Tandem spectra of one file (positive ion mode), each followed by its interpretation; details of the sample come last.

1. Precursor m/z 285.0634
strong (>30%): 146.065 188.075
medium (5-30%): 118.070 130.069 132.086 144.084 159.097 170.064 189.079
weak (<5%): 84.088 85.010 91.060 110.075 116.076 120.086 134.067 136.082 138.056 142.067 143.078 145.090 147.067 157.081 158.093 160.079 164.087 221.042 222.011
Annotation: Best ion formula, uncertain: C11H14N2O5P+. Some main peaks are unassigned, so the spectrum may be mixed. It comes off at 91 s.

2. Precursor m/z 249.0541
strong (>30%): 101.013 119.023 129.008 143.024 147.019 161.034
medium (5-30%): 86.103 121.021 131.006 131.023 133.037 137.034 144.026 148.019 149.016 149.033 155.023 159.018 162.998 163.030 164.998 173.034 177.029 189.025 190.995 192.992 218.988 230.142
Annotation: Probably not a sample metabolite as such: calcium adduct ion, CaC11H14N2Cl+. It comes off at 21 s.

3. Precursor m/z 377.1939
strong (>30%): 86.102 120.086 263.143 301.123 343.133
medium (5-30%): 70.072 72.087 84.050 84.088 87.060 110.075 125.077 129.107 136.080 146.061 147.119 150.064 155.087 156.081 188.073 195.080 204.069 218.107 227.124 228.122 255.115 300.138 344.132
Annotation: Best ion formula, uncertain: C16H29N2O8+. This scan alone may not settle the call. Some main peaks are unassigned, so the spectrum may be mixed. It comes off at 187 s.

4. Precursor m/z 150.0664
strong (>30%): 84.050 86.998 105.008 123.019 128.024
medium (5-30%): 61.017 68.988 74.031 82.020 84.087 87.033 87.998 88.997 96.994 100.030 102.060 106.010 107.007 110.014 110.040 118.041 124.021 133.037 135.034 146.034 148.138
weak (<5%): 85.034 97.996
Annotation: Mass differences fit CH4O to 118.041, C2H7N to 105.008. It comes off at 22 s.

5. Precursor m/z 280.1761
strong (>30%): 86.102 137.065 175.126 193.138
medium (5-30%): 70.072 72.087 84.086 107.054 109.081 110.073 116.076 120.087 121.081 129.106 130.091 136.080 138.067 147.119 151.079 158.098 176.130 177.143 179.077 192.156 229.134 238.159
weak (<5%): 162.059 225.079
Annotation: Small ions: 147.119 C11H15+. It comes off at 166 s.

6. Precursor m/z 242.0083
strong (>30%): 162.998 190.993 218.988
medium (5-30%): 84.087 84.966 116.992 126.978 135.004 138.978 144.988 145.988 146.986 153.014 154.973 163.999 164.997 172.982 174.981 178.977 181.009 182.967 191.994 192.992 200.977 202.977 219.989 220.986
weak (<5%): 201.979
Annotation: Likely inorganic or metal-containing ion. It comes off at 19 s.

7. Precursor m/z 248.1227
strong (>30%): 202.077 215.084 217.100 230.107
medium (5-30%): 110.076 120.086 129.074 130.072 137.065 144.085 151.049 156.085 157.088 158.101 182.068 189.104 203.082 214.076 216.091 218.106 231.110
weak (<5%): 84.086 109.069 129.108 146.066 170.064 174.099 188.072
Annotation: Likely metal adduct ion. It comes off at 162 s.

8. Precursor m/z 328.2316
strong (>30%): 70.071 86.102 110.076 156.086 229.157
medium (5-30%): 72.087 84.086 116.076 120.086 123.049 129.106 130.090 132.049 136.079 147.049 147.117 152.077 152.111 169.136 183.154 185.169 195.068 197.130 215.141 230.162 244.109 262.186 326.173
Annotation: Best ion formula, uncertain: C14H34NO7+. This spectrum alone may not be enough to confirm it. Some main peaks are unassigned, so the spectrum may be mixed. It comes off at 188 s.

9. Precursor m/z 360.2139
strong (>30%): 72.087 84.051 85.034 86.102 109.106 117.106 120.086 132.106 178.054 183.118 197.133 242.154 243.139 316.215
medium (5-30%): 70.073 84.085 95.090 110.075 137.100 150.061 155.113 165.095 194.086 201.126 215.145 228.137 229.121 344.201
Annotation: The ion is C16H30N3O6+. This scan alone may not settle the call. Some main peaks are unassigned, so the spectrum may be mixed. It comes off at 189 s.

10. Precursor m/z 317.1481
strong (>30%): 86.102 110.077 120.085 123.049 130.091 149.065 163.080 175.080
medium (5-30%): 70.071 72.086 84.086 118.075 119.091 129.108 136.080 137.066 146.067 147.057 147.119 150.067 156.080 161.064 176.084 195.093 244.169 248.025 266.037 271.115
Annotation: Best ion formula, uncertain: C15H22N2NaO4+. Another ion of the same compound would help confirm this. Some main peaks are unassigned, so the spectrum may be mixed. It comes off at 195 s.

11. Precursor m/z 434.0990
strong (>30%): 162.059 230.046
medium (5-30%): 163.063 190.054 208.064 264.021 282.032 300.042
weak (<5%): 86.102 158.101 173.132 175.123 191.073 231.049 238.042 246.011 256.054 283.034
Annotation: Candidate ion formulas, none certain: C15H21N3O10P+ (95% of fragment height). It comes off at 173 s.

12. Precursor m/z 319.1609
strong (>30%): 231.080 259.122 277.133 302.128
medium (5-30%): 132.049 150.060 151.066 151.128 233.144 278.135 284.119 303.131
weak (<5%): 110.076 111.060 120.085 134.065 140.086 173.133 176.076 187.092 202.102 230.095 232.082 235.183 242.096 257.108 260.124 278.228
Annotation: Likely metal adduct ion. It comes off at 178 s.

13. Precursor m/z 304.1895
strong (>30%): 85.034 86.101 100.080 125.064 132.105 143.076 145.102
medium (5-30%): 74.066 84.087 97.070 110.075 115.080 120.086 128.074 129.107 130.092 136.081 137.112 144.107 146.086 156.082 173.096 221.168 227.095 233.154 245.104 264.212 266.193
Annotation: Small ions: 156.082 C11H10N+, 145.102 C11H13+. It comes off at 158 s.

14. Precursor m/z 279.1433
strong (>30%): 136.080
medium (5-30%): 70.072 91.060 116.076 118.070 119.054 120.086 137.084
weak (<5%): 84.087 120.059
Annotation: Best ion formula, uncertain: C12H23O7+. This spectrum alone may not be enough to confirm it. Some main peaks are unassigned, so the spectrum may be mixed. It comes off at 148 s.

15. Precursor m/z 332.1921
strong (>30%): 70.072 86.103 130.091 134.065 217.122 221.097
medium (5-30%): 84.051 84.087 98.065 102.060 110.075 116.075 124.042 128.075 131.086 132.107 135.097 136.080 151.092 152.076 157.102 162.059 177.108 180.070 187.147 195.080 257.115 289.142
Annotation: Small ions: 157.102 C12H13+, 131.086 C10H11+. It comes off at 163 s.

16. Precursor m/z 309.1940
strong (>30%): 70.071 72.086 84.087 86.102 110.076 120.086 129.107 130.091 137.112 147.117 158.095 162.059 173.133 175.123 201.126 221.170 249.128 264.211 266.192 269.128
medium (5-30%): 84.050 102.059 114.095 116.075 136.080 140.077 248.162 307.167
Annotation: Best ion formula, uncertain: C15H25N4O3+. This scan alone may not settle the call. Some main peaks are unassigned, so the spectrum may be mixed. It comes off at 167 s.

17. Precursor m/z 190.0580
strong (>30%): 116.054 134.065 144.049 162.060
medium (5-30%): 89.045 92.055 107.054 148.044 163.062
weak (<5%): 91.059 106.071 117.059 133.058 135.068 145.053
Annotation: Probably not a sample metabolite as such: aluminium adduct ion, AlC10H11O2+. It comes off at 170 s.

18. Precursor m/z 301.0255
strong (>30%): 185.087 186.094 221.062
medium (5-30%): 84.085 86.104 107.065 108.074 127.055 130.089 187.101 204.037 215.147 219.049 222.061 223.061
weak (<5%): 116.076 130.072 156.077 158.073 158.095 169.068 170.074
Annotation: Candidate ion formulas, none certain: C12H14ClN2OS2+ (63% of fragment height). Small ions: 127.055 C10H7+. It comes off at 103 s.

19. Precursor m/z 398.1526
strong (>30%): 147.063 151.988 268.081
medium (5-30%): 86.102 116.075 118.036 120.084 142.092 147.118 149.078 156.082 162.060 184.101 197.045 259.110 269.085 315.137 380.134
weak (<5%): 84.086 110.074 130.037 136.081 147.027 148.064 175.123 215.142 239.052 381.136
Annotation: Small ions: 156.082 C11H10N+, 147.118 C11H15+. It comes off at 147 s.

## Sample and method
Source: Mus musculus
Acquired on: impact
Preparation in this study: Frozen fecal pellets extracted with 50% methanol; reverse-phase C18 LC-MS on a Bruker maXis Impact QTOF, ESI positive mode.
Extract: 50% methanol
Treatment: uninfected control
Method: LC-MS C18 positive ESI, maXis Impact
Material: feces
Latitude and longitude as deposited: 32.84 N, 117.26 W
Infection phase: post
Time: day 10 post-infection
Health: healthy
